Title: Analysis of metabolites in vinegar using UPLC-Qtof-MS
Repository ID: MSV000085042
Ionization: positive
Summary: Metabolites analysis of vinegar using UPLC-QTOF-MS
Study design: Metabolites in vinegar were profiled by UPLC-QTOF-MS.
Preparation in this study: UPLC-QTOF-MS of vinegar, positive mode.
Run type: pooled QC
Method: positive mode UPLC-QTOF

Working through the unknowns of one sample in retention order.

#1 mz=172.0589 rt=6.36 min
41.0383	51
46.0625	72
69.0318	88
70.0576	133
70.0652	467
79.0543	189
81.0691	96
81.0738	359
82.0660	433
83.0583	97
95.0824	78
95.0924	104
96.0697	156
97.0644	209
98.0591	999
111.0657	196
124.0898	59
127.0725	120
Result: C7H10NO4+; most likely C7H9NO4 as [M+H]+. No structure assigned.
Peak assignments: 41.0383: C3H5+; 69.0318: C4H5O+; 70.0652: C4H8N+; 79.0543: C6H7+ (CH3NO4 lost); 81.0691: C6H9+ (CHNO4 lost); 82.0660: C5H8N+ (C2H2O4 lost); 97.0644: C6H9O+ (CHNO3 lost); 98.0591: C5H8NO+ (C2H2O3 lost)

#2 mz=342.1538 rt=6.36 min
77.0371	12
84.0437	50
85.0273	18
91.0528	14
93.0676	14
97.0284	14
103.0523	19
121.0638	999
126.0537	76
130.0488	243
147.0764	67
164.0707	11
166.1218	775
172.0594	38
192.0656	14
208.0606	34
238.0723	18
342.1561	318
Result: C16H24NO7+; most likely C16H23NO7 as [M+H]+. No structure assigned. Class: Organooxygen compounds.
Peak assignments: 84.0437: C4H6NO+; 121.0638: C8H9O+; 126.0537: C6H8NO2+; 130.0488: C5H8NO3+; 166.1218: C10H16NO+; 342.1561: C16H24NO7+ precursor

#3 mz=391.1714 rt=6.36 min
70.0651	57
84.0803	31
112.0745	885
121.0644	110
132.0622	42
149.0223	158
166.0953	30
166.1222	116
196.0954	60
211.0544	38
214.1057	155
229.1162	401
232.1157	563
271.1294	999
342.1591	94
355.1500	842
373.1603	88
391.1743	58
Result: Neutral losses: 2 H2O to 355.1500. Fragments with one fitting formula: 70.0651 C4H8N+.

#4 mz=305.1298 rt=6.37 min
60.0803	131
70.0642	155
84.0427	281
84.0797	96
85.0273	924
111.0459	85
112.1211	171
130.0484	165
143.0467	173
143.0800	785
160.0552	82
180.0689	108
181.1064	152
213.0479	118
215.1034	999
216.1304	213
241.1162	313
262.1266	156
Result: Neutral losses: HNCO to 262.1266, CH2O2 + H2O to 241.1162, C6H10O5 to 143.0800. Fragments with one fitting formula: 84.0797 C5H10N+, 70.0642 C4H8N+, 60.0803 C3H10N+. Possible markers: 70.0642 (proline immonium).

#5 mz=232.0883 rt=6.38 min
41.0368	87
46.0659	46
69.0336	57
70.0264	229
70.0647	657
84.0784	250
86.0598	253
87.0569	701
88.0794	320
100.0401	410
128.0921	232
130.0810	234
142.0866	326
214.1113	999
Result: Fragments with one fitting formula: 100.0401 C4H6NO2+, 70.0264 C3H4NO+, 41.0368 C3H5+.

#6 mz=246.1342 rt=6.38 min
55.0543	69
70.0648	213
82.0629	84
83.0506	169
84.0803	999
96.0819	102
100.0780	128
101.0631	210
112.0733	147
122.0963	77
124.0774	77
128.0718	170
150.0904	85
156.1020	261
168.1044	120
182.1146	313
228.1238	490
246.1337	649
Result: Tentative formulas, best first: C11H20NO5+ (score 0.48, explains 72%). Neutral losses: H2O to 228.1238, C6H10O4 to 100.0780. Fragments with one fitting formula: 122.0963 C8H12N+, 96.0819 C6H10N+, 84.0803 C5H10N+, 70.0648 C4H8N+, 55.0543 C4H7+. Possible markers: 84.0803 (lysine or pipecolate immonium), 70.0648 (proline immonium).

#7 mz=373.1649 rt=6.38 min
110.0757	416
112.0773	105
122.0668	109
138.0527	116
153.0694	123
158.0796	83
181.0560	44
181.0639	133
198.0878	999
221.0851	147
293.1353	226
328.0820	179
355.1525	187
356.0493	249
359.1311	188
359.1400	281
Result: Ion formula probably C15H23N4O7+. The selected precursor is its M+2 isotope peak.

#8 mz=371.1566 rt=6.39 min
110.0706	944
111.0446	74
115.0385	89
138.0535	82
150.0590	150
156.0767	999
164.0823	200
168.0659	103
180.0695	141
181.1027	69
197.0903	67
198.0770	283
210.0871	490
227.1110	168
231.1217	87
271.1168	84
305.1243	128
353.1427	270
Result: Likely O=C(O)CCCC(NCCC(=O)NC(Cc1cnc[nH]1)C(=O)O)C(=O)O or a close isomer (C15H22N4O7, [M+H]+). Class: Peptidomimetics.
Peak assignments: 110.0706: C5H8N3+; 111.0446: C6H7O2+; 115.0385: C5H7O3+; 138.0535: C7H8NO2+; 156.0767: C6H10N3O2+; 168.0659: C8H10NO3+; 197.0903: C9H13N2O3+; 210.0871: C9H12N3O3+; 305.1243: C14H17N4O4+ (CH6O3 lost); 353.1427: C15H21N4O6+ (H2O lost)
Chance of each structure for C15H22N4O7 [M+H]+: O=C(O)CCCC(NCCC(=O)NC(Cc1cnc[nH]1)C(=O)O)C(=O)O, p=0.17; O=C(O)CCN(CCC(=O)O)CCC(=O)NC(Cc1cnc[nH]1)C(=O)O (in silico), p=0.03; something else, p=0.80

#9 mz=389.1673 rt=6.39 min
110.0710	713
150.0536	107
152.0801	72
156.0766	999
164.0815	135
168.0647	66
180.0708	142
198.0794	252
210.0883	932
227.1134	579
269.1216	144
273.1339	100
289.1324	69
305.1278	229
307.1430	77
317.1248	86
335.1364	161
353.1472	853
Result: Ion formula probably C15H25N4O8+. This ion alone may not settle the call.
Peak assignments: 110.0710: C5H8N3+; 150.0536: C8H8NO2+; 152.0801: C7H10N3O+; 156.0766: C6H10N3O2+; 164.0815: C8H10N3O+; 168.0647: C8H10NO3+; 227.1134: C9H15N4O3+; 289.1324: C7H21N4O8+; 335.1364: C15H19N4O5+ (3 H2O lost); 353.1472: C15H21N4O6+ (2 H2O lost)

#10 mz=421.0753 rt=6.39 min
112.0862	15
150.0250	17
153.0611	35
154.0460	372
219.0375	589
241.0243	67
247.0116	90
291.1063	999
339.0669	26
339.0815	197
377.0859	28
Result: Tentative formulas, best first: C18H18N2O8P+ (score 0.09, explains 100%).

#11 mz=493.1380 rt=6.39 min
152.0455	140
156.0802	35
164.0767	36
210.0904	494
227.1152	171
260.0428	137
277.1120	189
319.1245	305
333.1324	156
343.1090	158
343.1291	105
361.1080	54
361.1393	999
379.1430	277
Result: Tentative formulas, best first: C17H25N4O13+ (score 0.11, explains 100%).

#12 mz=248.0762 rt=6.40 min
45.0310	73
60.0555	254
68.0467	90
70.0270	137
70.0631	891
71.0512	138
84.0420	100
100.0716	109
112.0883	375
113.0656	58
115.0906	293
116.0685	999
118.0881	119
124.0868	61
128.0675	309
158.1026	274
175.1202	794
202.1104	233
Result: Fragments with one fitting formula: 116.0685 C5H10NO2+, 70.0631 C4H8N+, 70.0270 C3H4NO+. Possible markers: 70.0631 (proline immonium).

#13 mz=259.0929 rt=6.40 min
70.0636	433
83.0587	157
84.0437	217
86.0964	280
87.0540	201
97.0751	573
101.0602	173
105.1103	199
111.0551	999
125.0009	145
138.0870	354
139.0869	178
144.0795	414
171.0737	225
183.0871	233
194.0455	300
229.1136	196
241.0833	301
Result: Tentative formulas, best first: C11H11N6O2+ (score 0.11, explains 79%). Neutral losses: H2O to 241.0833. Fragments with one fitting formula: 87.0540 C3H7N2O+, 86.0964 C5H12N+, 70.0636 C4H8N+. Possible markers: 86.0964 (leucine or isoleucine immonium), 70.0636 (proline immonium).

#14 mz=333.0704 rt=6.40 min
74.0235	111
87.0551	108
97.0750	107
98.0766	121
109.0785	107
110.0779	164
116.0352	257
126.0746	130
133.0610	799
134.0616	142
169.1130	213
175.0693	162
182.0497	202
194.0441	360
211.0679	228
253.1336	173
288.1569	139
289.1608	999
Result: Fragments with one fitting formula: 87.0551 C3H7N2O+, 74.0235 C2H4NO2+.

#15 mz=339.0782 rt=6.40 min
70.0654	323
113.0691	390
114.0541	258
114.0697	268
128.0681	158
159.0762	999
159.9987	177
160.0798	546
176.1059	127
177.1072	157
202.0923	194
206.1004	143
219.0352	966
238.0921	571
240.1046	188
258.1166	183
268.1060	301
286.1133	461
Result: Fragments with one fitting formula: 70.0654 C4H8N+. Possible markers: 70.0654 (proline immonium).

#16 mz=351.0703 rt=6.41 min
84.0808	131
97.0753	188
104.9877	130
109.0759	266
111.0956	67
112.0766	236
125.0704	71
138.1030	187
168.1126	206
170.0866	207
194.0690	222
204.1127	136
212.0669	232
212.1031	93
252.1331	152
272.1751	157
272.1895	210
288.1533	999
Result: Fragments with one fitting formula: 112.0766 C6H10NO+, 109.0759 C6H9N2+, 84.0808 C5H10N+.

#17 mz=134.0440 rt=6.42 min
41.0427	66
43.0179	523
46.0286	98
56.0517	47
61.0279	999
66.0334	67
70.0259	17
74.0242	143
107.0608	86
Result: C4H8NO4+; most likely C4H7NO4 as [M+H]+. No structure assigned.
Peak assignments: 43.0179: C2H3O+ (C2H5NO3 lost); 46.0286: CH4NO+ (C3H4O3 lost); 61.0279: C2H5O2+ (C2H3NO2 lost); 74.0242: C2H4NO2+ (C2H4O2 lost)
Chance of each structure for C4H7NO4 [M+H]+: Aspartic acid, NC(CC(=O)O)C(=O)O, p=0.18; carbamoyloxymethyl acetate, CC(=O)OCOC(N)=O, p=0.12; 2-acetyloxy-2-aminoacetic acid, CC(=O)OC(N)C(=O)O, p=0.09; 2-(acetyloxyamino)acetic acid, CC(=O)ONCC(=O)O, p=0.04; 5-nitroso-1,4-dioxan-2-ol, O=NC1COC(O)CO1, p=0.04; something else, p=0.53

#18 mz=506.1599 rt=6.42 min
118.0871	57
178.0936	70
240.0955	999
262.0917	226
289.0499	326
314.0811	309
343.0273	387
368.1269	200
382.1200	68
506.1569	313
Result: Tentative formulas, best first: C22H29NNaO11+ (score 0.12, explains 100%). Fragments with one fitting formula: 118.0871 C5H12NO2+.

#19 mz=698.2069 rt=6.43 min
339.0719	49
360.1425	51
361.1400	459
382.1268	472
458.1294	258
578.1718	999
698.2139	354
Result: Tentative formulas, best first: C27H40NO20+ (score 0.33, explains 100%); C34H36NO15+ (score 0.11, explains 100%); C25H41NNaO20+ (score 0.08, explains 100%).

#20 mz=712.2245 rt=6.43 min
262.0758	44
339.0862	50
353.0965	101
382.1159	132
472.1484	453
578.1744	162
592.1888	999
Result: Tentative formulas, best first: C28H42NO20+ (score 0.22, explains 100%).

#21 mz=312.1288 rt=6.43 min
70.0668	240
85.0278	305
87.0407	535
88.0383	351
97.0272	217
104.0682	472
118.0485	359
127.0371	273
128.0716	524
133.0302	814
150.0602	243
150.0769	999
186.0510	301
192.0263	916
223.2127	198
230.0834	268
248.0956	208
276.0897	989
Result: Neutral losses: C6H10O5 to 150.0769. Fragments with one fitting formula: 128.0716 C6H10NO2+, 118.0485 C4H8NO3+, 104.0682 C4H10NO2+, 88.0383 C3H6NO2+.

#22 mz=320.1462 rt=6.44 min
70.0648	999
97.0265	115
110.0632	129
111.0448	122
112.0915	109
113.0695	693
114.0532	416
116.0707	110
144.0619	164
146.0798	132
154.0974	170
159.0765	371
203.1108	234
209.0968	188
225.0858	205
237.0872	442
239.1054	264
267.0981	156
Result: Ion formula probably C12H22N3O7+. This ion alone may not settle the call.
Peak assignments: 70.0648: C4H8N+; 111.0448: C6H7O2+; 113.0695: C5H9N2O+; 114.0532: C5H8NO2+; 116.0707: C5H10NO2+; 146.0798: C6H12NO3+; 154.0974: C7H12N3O+; 159.0765: C6H11N2O3+; 225.0858: C10H13N2O4+ (C2H9NO3 lost); 237.0872: C11H13N2O4+ (CH9NO3 lost); 267.0981: C12H15N2O5+ (2 H2O + NH3 lost)

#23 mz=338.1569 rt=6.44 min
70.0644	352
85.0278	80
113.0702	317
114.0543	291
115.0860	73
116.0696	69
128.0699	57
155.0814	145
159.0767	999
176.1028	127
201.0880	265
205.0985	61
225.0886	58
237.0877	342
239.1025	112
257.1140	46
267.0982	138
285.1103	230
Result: Tentatively NC(=O)NCCCC(NC1OC(CO)C(O)C(O)C1O)C(=O)O or a related isomer (C12H23N3O8, [M+H]+). Class: Carboxylic acids and derivatives.
Peak assignments: 70.0644: C4H8N+; 85.0278: C4H5O2+; 113.0702: C5H9N2O+; 114.0543: C5H8NO2+; 115.0860: C5H11N2O+; 116.0696: C5H10NO2+; 128.0699: C6H10NO2+; 155.0814: C7H11N2O2+; 159.0767: C6H11N2O3+; 176.1028: C6H14N3O3+; 237.0877: C11H13N2O4+; 239.1025: C11H15N2O4+ (CH9NO4 lost); 257.1140: C11H17N2O5+ (CH7NO3 lost); 267.0982: C12H15N2O5+ (H9NO3 lost)
Chance of each structure for C12H23N3O8 [M+H]+: NC(=O)NCCCC(NC1OC(CO)C(O)C(O)C1O)C(=O)O, p=0.41; NC(=O)NCCCC(NC1(CO)OC(CO)C(O)C1O)C(=O)O, p=0.05; NC(=O)NCCCC(NCC1(O)OC(CO)C(O)C1O)C(=O)O (in silico), p=0.03; something else, p=0.51

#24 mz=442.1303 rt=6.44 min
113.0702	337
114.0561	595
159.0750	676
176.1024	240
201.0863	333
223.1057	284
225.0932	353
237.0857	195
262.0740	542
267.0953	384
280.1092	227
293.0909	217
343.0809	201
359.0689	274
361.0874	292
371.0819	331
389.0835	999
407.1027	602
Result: Fragments with one fitting formula: 114.0561 C5H8NO2+.

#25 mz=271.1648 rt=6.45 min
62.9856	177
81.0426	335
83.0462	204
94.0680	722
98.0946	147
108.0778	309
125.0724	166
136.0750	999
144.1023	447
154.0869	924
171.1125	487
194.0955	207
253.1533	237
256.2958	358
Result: Neutral losses: H2O to 253.1533. Fragments with one fitting formula: 154.0869 C8H12NO2+, 98.0946 C6H12N+.
